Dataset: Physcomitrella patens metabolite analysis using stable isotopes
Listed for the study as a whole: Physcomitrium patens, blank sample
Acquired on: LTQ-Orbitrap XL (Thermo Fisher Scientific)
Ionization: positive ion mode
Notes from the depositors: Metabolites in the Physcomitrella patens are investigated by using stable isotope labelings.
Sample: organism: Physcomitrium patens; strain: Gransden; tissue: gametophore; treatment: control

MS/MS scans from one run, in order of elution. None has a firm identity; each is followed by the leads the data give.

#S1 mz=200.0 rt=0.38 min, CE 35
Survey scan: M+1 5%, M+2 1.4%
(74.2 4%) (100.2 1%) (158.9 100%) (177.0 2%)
Likely inorganic or metal-containing ion. This scan alone may not settle the call. Confidence 0.78.

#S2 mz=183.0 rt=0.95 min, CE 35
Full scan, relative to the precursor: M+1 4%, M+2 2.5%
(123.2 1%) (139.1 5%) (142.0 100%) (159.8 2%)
Likely inorganic or metal-containing ion. This scan alone may not settle the call. Confidence 0.78.

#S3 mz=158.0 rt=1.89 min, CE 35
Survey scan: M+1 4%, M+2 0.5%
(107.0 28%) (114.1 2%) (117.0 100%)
Likely inorganic or metal-containing ion. This scan alone may not settle the call. Confidence 0.78.

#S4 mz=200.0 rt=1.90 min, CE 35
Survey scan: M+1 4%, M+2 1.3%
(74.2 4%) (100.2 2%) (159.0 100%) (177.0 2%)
Likely inorganic or metal-containing ion. This scan alone may not settle the call. Confidence 0.78.

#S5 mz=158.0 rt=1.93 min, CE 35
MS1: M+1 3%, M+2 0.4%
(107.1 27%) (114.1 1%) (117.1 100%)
Likely inorganic or metal-containing ion. This scan alone may not settle the call. Confidence 0.78.

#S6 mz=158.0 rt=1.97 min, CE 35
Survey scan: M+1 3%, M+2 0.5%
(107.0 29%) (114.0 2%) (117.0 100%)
Likely inorganic or metal-containing ion. This scan alone may not settle the call. Confidence 0.78.

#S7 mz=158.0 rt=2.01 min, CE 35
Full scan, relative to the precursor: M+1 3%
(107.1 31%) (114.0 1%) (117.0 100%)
Likely inorganic or metal-containing ion. This scan alone may not settle the call. Confidence 0.78.

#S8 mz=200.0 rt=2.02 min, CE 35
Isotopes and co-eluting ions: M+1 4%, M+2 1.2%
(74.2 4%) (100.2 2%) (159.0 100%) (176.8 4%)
Likely inorganic or metal-containing ion. This scan alone may not settle the call. Confidence 0.78.

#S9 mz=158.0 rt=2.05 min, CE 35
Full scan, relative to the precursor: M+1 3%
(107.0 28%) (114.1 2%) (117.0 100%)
Likely inorganic or metal-containing ion. This scan alone may not settle the call. Confidence 0.78.

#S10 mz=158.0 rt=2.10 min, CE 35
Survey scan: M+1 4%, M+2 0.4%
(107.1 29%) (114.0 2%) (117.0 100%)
Likely inorganic or metal-containing ion. This scan alone may not settle the call. Confidence 0.78.

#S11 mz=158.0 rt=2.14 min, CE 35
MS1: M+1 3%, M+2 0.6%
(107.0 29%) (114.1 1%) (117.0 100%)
Likely inorganic or metal-containing ion. This scan alone may not settle the call. Confidence 0.78.

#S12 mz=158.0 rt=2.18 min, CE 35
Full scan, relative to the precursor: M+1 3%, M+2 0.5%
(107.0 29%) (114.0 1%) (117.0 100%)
Likely inorganic or metal-containing ion. This scan alone may not settle the call. Confidence 0.78.

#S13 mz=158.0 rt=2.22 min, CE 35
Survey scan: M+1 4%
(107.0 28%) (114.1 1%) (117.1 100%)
Likely inorganic or metal-containing ion. This scan alone may not settle the call. Confidence 0.78.

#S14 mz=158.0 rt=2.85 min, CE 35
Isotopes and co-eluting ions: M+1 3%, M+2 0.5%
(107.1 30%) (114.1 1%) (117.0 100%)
Likely inorganic or metal-containing ion. This scan alone may not settle the call. Confidence 0.78.

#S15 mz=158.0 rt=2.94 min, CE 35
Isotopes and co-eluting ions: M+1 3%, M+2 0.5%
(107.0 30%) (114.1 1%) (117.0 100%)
Likely inorganic or metal-containing ion. This scan alone may not settle the call. Confidence 0.78.

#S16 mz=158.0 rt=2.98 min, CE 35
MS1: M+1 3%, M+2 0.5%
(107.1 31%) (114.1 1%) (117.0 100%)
Likely inorganic or metal-containing ion. This scan alone may not settle the call. Confidence 0.78.
